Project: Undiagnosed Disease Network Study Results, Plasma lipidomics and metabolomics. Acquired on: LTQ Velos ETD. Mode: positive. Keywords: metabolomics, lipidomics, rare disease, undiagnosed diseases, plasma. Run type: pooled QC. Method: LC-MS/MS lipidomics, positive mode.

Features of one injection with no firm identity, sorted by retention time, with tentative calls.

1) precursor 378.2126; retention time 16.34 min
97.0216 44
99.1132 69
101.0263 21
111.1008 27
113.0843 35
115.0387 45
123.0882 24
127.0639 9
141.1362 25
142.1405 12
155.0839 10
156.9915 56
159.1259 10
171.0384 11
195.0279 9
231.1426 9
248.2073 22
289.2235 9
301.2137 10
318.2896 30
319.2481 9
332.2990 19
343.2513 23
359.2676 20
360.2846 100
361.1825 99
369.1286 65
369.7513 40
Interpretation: Fragments with one fitting formula: 115.0387 C5H7O3+.

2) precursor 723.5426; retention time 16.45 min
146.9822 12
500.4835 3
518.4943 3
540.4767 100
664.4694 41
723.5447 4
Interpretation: Tentatively the lipid SM 34:2;O2 (C39H77N2O6P, [M+Na]+). Estimated probability 0.55.
Peaks: 146.9822 = C2H5NaO4P+; 664.4694 = C36H68NNaO6P+; 723.5447 = C39H77N2NaO6P+ precursor

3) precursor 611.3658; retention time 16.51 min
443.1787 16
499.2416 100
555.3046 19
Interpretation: Ion formula probably C40H52O3P+. Class: Benzene and substituted derivatives. Estimated probability 0.66.
Peaks: 443.1787 = C28H28O3P+; 499.2416 = C32H36O3P+; 555.3046 = C36H44O3P+
Possible structures for C40H51O3P [M+H]+ (probability): CC(C)(C)c1ccc(OP(Oc2ccc(-c3ccccc3)cc2)Oc2ccc(C(C)(C)C)cc2C(C)(C)C)c(C(C)(C)C)c1 (in silico): 0.10; other: 0.90

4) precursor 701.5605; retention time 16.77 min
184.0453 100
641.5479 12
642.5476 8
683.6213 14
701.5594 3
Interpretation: Ion formula probably C39H78N2O6P+. This scan alone may not settle the call.

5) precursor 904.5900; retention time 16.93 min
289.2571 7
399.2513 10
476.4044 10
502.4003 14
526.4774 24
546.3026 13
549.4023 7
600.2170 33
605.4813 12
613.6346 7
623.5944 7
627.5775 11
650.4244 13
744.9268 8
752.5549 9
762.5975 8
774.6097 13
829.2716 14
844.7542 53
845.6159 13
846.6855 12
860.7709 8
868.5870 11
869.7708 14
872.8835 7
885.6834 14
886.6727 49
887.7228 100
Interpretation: Ion formula probably C47H87NO13P+.

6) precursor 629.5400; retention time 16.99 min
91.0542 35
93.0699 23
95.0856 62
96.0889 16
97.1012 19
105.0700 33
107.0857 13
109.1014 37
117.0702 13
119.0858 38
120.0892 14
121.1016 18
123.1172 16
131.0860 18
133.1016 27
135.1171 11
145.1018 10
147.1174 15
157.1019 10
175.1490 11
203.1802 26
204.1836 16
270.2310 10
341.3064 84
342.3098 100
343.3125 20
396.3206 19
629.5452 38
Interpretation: Fragments with one fitting formula: 157.1019 C12H13+, 147.1174 C11H15+, 145.1018 C11H13+, 135.1171 C10H15+, 133.1016 C10H13+, 131.0860 C10H11+, 123.1172 C9H15+, 121.1016 C9H13+, 119.0858 C9H11+, 117.0702 C9H9+, 109.1014 C8H13+, 107.0857 C8H11+, 105.0700 C8H9+, 97.1012 C7H13+, 95.0856 C7H11+, 93.0699 C7H9+, 91.0542 C7H7+. Often a marker: 91.0542 (benzyl or tropylium); isomers are possible.

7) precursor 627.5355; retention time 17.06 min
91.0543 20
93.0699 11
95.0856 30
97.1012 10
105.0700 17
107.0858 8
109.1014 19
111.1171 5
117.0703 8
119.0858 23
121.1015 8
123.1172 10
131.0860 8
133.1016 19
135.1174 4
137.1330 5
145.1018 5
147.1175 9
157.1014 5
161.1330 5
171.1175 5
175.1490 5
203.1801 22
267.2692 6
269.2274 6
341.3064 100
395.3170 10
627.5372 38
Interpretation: Ion formula probably C41H71O4+.
Peaks: 91.0543 = C7H7+; 93.0699 = C7H9+; 95.0856 = C7H11+; 97.1012 = C7H13+; 105.0700 = C8H9+; 107.0858 = C8H11+; 109.1014 = C8H13+; 111.1171 = C8H15+; 117.0703 = C9H9+; 119.0858 = C9H11+; 121.1015 = C9H13+; 123.1172 = C9H15+; 131.0860 = C10H11+; 133.1016 = C10H13+; 135.1174 = C10H15+; 137.1330 = C10H17+; 145.1018 = C11H13+; 147.1175 = C11H15+; 157.1014 = C12H13+; 161.1330 = C12H17+; 171.1175 = C13H15+; 175.1490 = C13H19+; 203.1801 = C15H23+; 267.2692 = C18H35O+; 269.2274 = C20H29+; 341.3064 = C21H41O3+; 395.3170 = C24H43O4+; 627.5372 = C41H71O4+ precursor

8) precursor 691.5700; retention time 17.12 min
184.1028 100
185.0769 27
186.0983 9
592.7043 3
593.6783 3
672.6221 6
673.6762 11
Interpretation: Reads as inorganic or metal-containing ion. This scan alone may not settle the call. Estimated probability 0.62.

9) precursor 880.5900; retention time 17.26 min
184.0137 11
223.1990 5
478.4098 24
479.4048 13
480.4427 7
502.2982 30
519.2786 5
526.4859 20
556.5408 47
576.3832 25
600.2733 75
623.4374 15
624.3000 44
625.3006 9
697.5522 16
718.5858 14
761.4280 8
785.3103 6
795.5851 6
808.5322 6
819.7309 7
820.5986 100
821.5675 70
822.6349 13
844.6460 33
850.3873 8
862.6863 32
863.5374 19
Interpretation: Ion formula probably C45H87NO13P+. This scan alone may not settle the call.

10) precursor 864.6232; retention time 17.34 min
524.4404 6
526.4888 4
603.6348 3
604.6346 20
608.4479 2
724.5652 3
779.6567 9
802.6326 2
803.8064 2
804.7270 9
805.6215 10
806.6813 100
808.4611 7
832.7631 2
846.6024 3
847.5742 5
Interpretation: Ion formula probably C46H90NO11S+. This scan alone may not settle the call. Some main peaks are unassigned, so the spectrum may be mixed.

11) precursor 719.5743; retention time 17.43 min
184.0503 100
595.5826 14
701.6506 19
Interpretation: Tentatively the lipid SM 34:1;O3 (C39H79N2O7P, [M+H]+). This scan alone may not settle the call. Estimated probability 0.69.

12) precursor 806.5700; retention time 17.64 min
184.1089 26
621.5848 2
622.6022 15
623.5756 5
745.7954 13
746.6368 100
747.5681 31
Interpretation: Ion formula probably C46H81NO8P+. This scan alone may not settle the call. Some main peaks are unassigned, so the spectrum may be mixed.

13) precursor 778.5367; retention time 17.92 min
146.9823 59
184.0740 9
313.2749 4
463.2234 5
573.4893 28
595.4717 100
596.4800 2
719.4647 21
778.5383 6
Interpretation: Ion formula probably C42H78NNaO8P+. Class: Glycerophospholipids. Estimated probability 0.51.
Peaks: 146.9823 = C2H5NaO4P+; 463.2234 = C23H37NaO6P+; 719.4647 = C39H69NaO8P+; 778.5383 = C42H78NNaO8P+ precursor

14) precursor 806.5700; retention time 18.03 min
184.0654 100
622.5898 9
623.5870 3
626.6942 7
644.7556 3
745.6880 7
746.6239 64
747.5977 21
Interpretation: Ion formula probably C46H81NO8P+. This scan alone may not settle the call. Estimated probability 0.89.

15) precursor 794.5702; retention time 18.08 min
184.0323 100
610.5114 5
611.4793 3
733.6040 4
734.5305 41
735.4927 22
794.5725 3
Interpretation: C45H81NO8P+; most likely C45H80NO8P as [M+H]+. No structure assigned. This scan alone may not settle the call. Estimated probability 0.83.

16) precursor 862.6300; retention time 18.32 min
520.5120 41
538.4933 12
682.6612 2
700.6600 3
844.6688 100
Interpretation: Ion formula probably C46H88NO13+. This scan alone may not settle the call. Some main peaks are unassigned, so the spectrum may be mixed.

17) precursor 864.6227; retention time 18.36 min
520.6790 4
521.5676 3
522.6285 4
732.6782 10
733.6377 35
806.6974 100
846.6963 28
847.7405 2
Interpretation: Ion formula probably C46H88NO13+. What was isolated is the M+2 isotope of that ion.

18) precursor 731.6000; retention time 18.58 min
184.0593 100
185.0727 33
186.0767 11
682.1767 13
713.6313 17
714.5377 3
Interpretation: Ion formula probably C41H82N2O6P+. What was isolated is the M+2 isotope of that ion.

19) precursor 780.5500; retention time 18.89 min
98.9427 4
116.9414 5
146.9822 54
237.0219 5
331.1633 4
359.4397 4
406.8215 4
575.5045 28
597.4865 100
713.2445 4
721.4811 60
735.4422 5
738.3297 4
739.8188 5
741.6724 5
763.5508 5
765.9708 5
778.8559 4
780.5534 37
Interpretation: C42H80NNaO8P+; most likely C42H80NO8P as [M+Na]+. No structure assigned. Class: Glycerophospholipids. Estimated probability 0.80.
Peaks: 146.9822 = C2H5NaO4P+; 721.4811 = C39H71NaO8P+; 780.5534 = C42H80NNaO8P+ precursor
